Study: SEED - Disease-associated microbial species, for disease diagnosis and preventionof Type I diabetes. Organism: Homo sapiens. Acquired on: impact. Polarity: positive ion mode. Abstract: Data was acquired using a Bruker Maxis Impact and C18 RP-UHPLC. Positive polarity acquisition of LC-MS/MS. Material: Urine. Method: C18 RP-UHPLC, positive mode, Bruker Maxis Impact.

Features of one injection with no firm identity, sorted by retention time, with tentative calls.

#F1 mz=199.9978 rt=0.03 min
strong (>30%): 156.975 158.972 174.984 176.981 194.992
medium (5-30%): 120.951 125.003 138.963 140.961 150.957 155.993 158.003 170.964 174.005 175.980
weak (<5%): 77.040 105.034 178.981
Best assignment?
Reads as inorganic or metal-containing ion. Confidence 0.80.

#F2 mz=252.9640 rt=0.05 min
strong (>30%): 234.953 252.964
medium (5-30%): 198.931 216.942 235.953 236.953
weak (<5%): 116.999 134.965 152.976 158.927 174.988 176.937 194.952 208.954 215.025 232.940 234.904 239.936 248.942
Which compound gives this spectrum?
Reads as inorganic or metal-containing ion. Confidence 0.80.

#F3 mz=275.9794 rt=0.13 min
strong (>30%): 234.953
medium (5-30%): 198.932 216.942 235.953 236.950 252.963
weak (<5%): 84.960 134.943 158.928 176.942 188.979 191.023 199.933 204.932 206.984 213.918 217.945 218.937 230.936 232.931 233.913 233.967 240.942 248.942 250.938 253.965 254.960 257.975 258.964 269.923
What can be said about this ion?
Reads as inorganic or metal-containing ion. Confidence 0.80.

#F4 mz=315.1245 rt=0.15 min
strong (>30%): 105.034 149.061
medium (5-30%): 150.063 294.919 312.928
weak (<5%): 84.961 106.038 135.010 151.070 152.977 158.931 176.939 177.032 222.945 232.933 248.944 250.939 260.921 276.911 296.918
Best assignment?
[M+H]+ of C18H18O5; probably Diethylene glycol dibenzoate, O=C(OCCOCCOC(=O)c1ccccc1)c1ccccc1 or a near isomer. Confidence 0.87.
Candidates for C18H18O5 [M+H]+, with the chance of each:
Diethylene glycol dibenzoate, O=C(OCCOCCOC(=O)c1ccccc1)c1ccccc1, p=0.44
other, p=0.56

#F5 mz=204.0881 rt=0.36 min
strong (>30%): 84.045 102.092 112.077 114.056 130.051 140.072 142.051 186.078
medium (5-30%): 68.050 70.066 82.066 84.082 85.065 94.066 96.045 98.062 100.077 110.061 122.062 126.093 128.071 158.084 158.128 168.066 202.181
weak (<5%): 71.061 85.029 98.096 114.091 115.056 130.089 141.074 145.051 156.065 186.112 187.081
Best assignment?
Losses from the precursor: H2O to 186.078, 2 H2O to 168.066, CH2O2 + H2O to 140.072. [M+H]+ of C8H13NO5; best candidate, uncertain: 1-(2,3-dihydroxypropyl)-5-oxopyrrolidine-2-carboxylic acid, O=C(O)C1CCC(=O)N1CC(O)CO. Class: Carboxylic acids and derivatives. Confidence 0.51.
Candidates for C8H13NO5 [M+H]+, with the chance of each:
1-(2,3-dihydroxypropyl)-5-oxopyrrolidine-2-carboxylic acid, O=C(O)C1CCC(=O)N1CC(O)CO, p=0.51
3-hydroxy-2-(4-hydroxy-2-oxopyrrolidin-1-yl)butanoic acid, CC(O)C(C(=O)O)N1CC(O)CC1=O, p=0.04
O=C(O)CN1C(=O)CCC1C(O)CO (in silico), p=0.03
other, p=0.42

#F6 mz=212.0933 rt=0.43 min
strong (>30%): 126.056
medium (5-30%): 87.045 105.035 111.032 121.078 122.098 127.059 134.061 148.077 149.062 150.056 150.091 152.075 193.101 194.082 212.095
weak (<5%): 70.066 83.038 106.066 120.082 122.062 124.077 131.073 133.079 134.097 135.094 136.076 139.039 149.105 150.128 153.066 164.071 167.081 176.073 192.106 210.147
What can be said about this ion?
Losses from the precursor: H2O to 194.082, CH2O2 + H2O to 148.077. C10H14NO4+; most likely C10H13NO4 as [M+H]+. No structure assigned. Confidence 0.82.

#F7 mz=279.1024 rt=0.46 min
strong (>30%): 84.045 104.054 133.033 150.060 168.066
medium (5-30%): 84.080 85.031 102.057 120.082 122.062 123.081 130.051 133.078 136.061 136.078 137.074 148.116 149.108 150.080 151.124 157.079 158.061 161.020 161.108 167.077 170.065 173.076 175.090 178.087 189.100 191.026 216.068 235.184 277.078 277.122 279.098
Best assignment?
Losses from the precursor: C5H7NO3 to 150.060. [M+H]+ of C10H18N2O5S; best candidate, uncertain: gamma-Glutamylmethionine, CSCCC(NC(=O)CCC(N)C(=O)O)C(=O)O. Confidence 0.63.
Candidates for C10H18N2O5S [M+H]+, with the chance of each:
gamma-Glutamylmethionine, CSCCC(NC(=O)CCC(N)C(=O)O)C(=O)O, p=0.63
Glu-Met, CSCCC(NC(=O)C(N)CCC(=O)O)C(=O)O, p=0.04
other, p=0.33

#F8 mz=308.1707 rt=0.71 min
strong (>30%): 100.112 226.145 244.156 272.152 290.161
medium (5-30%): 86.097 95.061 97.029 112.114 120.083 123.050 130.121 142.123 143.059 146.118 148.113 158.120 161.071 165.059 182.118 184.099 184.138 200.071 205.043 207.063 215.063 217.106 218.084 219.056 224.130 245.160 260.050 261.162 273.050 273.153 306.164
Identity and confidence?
Losses from the precursor: H2O to 290.161, 2 H2O to 272.152, CH2O2 + H2O to 244.156, C6H10O5 to 146.118. Best ion formula, uncertain: C13H26NO7+. Confidence 0.80.

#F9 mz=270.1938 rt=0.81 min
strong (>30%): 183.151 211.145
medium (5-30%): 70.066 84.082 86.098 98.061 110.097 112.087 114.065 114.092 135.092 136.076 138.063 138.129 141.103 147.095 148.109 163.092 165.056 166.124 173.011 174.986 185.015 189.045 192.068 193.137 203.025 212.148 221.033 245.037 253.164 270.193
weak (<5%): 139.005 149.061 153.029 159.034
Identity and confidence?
C12H24N5O2+; most likely C12H23N5O2 as [M+H]+. No structure assigned. Confidence 0.72.
Candidates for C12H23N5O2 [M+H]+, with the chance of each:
cyclo(L-Leu-Arg), CC(C)CC1NC(=O)C(CCCNC(=N)N)NC1=O, p=0.39
CCC(C)C1NC(=O)C(CCCNC(=N)N)NC1=O (in silico), p=0.04
other, p=0.57

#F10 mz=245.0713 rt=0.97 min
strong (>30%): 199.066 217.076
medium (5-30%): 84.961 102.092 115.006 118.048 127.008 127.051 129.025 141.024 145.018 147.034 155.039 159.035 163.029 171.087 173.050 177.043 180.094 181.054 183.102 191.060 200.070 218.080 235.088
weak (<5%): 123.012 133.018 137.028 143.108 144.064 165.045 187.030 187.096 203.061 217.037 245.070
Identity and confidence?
Reads as metal adduct ion. This scan alone may not settle the call. Confidence 0.76.

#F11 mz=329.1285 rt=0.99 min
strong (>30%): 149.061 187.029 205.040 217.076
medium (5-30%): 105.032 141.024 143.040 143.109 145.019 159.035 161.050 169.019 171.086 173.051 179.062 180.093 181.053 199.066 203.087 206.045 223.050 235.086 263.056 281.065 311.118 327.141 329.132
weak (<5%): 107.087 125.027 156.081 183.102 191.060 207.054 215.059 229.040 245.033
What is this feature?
Reads as metal adduct ion. Confidence 0.60.

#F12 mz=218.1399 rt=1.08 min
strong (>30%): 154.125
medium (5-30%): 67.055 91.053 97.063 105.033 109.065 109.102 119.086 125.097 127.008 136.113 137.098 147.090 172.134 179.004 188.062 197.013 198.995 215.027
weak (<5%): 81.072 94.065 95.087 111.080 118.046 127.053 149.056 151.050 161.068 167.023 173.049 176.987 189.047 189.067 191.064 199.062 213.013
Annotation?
Losses from the precursor: CH2O2 to 172.134, CH2O2 + H2O to 154.125. The ion is C10H20NO4+. Much of the strong signal is not assigned to this ion.

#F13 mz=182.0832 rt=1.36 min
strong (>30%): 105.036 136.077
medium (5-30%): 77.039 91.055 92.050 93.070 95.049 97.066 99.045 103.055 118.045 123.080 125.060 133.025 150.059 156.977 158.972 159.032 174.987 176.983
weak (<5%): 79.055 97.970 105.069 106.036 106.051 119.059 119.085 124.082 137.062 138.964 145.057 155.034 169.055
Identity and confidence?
Losses from the precursor: CH2O2 to 136.077. Main product ions: 136.077 C8H10NO+, 95.049 C6H7O+. Best ion formula, uncertain: C9H12NO3+. Much of the strong signal is not assigned to this ion.

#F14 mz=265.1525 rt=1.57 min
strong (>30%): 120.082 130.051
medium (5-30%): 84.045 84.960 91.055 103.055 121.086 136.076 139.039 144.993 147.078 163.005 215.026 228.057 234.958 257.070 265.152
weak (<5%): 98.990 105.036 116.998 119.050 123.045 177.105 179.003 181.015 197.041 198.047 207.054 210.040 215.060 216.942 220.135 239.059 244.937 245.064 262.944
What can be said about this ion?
[M+H]+ of C14H20N2O3; a weak lead is Phenylalanylvaline, CC(C)C(NC(=O)C(N)Cc1ccccc1)C(=O)O or something close to it. Confidence 0.56.

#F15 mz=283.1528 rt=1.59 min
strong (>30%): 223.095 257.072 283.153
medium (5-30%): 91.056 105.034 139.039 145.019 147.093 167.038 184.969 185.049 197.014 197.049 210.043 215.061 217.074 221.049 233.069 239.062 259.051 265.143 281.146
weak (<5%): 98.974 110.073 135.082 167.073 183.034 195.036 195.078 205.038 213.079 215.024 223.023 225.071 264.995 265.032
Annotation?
Losses from the precursor: H2O to 265.143. Best ion formula, uncertain: C13H24NaO5+.

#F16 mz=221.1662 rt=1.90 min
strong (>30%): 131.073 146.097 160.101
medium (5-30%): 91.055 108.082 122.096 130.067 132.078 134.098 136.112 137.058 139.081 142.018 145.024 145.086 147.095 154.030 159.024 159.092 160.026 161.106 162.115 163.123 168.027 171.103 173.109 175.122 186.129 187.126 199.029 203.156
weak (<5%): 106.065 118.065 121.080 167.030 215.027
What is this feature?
Losses from the precursor: H2O to 203.156, H2O + NH3 to 186.129. C13H21N2O+; most likely C13H20N2O as [M+H]+. No structure assigned. Confidence 0.80.
